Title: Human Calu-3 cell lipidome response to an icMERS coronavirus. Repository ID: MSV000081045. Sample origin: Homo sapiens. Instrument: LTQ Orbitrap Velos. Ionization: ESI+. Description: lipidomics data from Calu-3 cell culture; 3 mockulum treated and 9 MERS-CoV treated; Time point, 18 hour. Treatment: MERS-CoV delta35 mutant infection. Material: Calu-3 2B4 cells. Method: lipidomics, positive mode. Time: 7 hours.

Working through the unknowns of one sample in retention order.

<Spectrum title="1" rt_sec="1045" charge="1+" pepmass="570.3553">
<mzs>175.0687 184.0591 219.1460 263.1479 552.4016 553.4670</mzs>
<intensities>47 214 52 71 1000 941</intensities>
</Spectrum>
Composition C30H53NO7P+; not identified further. This scan alone may not settle the call. Some main peaks are unassigned, so the spectrum may be mixed.

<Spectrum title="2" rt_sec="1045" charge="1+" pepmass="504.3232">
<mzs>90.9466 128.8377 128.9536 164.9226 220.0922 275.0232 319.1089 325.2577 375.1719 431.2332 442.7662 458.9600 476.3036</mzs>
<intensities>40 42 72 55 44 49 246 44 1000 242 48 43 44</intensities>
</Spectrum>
Fragments: 431.2332 C25H36O4P+, 375.1719 C21H28O4P+, 319.1089 C17H20O4P+. Likely formula C29H43O4P ([M+NH4]+, ion C29H47NO4P+). Confidence 0.70.
Ranked candidates for C29H43O4P [M+NH4]+: 35% CC(C)(C)c1cc2c(c(C(C)(C)C)c1)OP(=O)(O)Oc1c(cc(C(C)(C)C)cc1C(C)(C)C)C2; 65% none of these

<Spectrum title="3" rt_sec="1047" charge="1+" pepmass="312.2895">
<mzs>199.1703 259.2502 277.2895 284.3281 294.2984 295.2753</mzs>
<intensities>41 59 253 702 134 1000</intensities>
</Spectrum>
Ion formula probably C19H38NO2+. This scan alone may not settle the call. Some main peaks are unassigned, so the spectrum may be mixed.

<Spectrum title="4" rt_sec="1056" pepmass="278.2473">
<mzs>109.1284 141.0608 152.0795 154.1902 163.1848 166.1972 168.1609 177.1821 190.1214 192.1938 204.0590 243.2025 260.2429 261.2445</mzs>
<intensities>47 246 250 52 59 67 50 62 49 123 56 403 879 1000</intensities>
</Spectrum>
Ion formula probably C18H32NO+. Some main peaks are unassigned, so the spectrum may be mixed.

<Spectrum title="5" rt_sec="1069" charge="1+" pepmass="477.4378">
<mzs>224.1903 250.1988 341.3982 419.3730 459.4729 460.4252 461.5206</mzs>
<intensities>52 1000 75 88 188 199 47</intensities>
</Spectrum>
Ion formula probably C28H58N2NaO2+. This ion alone may not settle the call. Some main peaks are unassigned, so the spectrum may be mixed.

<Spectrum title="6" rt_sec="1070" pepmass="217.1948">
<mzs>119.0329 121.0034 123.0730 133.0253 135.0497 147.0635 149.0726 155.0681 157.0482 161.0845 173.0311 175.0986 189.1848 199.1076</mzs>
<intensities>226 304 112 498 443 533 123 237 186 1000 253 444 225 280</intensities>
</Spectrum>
Composition C16H25+; not identified further. This scan alone may not settle the call. Some main peaks are unassigned, so the spectrum may be mixed.

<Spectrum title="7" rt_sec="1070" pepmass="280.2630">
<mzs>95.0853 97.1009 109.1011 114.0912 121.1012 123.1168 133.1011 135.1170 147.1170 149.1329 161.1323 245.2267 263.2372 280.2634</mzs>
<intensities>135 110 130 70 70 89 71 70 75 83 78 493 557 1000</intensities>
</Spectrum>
Neutral losses: NH3 to 263.2372, H2O + NH3 to 245.2267. Fragments: 263.2372 C18H31O+, 245.2267 C18H29+, 109.1011 C8H13+, 95.0853 C7H11+. Likely the lipid FA 18:2 amide (C18H33NO, [M+H]+). Confidence 0.71.

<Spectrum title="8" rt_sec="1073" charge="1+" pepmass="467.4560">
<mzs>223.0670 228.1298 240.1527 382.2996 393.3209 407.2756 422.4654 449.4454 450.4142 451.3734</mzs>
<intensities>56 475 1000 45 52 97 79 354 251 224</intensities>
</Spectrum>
Neutral losses: H2O to 449.4454. Ion formula probably C29H59N2O2+. This scan alone may not settle the call.

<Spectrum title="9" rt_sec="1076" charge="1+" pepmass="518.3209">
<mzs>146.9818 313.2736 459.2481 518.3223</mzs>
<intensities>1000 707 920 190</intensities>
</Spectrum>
Neutral losses: C3H9N to 459.2481. A weak lead: LPC 16:0, C24H50NO7P, [M+Na]+. Confidence 0.64.

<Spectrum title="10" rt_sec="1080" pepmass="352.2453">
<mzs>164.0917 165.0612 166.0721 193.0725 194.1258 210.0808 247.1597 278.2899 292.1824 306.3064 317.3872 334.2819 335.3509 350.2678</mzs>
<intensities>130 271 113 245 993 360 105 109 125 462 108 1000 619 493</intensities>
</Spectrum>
Ion formula probably C18H35NNaO4+. This scan alone may not settle the call. Some main peaks are unassigned, so the spectrum may be mixed.

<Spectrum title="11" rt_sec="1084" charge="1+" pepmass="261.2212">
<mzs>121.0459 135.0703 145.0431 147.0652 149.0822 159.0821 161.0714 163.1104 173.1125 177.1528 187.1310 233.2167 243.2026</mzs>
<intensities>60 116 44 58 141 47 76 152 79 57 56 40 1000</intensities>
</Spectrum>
Composition C18H29O+; not identified further. This scan alone may not settle the call. Some main peaks are unassigned, so the spectrum may be mixed.

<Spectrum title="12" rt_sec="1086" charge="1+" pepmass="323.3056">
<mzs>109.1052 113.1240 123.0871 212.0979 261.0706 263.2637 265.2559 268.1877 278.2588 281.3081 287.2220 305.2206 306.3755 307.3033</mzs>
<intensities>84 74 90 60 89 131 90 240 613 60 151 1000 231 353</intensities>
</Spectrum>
Ion formula probably C20H39N2O+. This scan alone may not settle the call. Some main peaks are unassigned, so the spectrum may be mixed.

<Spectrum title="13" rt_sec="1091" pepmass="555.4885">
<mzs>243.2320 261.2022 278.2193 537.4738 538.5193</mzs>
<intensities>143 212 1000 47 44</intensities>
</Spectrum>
Ion formula probably C36H63N2O2+. This ion alone may not settle the call. Some main peaks are unassigned, so the spectrum may be mixed.

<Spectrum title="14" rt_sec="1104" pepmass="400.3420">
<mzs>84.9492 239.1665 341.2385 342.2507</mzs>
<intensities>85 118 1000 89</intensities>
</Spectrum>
Ion formula probably C23H46NO4+. Some main peaks are unassigned, so the spectrum may be mixed.

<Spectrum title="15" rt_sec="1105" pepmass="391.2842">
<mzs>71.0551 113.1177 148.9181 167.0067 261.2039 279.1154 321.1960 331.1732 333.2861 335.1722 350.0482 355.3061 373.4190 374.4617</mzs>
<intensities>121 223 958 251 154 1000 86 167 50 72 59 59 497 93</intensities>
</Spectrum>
Ion formula probably C24H39O4+. This scan alone may not settle the call. Some main peaks are unassigned, so the spectrum may be mixed.
